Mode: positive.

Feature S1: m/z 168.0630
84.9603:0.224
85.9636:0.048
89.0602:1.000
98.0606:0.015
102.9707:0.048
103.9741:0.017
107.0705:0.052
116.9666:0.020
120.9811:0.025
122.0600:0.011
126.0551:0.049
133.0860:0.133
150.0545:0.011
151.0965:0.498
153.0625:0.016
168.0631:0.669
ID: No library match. Formula: undetermined. Small ions: 107.0705 C4H11O3+, 89.0602 C4H9O2+. tR 1.0 min.

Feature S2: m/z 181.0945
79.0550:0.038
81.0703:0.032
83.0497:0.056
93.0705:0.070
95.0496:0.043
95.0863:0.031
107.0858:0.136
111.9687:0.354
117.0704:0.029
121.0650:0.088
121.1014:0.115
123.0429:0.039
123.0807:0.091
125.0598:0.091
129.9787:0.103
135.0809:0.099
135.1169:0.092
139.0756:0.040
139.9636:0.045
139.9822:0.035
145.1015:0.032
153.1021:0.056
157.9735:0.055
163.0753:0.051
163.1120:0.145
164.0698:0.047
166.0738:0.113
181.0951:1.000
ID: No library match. Formula: undetermined. Small ions: 83.0497 C5H7O+, 81.0703 C6H9+. tR 1.1 min.

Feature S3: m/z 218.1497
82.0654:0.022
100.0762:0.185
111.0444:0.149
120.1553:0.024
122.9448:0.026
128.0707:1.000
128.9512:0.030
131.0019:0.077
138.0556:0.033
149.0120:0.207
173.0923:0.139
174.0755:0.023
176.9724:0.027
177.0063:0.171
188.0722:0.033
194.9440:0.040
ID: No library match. Formula candidates: C9H20N3O3+ (48% of fragment height). Precursor loses C2H7N to 173.0923. Small ions: 173.0923 C7H13N2O3+, 128.0707 C6H10NO2+, 100.0762 C5H10NO+. tR 1.1 min.

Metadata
Source given for the study: environmental samples
Acquired on: Q Exactive
Preparation in this study: XAD resin in situ extraction of marine sediment; methanol elution; LC-MS/MS on Q Exactive.
Material: marine sediment
Extract: XAD resin in situ extraction
Project: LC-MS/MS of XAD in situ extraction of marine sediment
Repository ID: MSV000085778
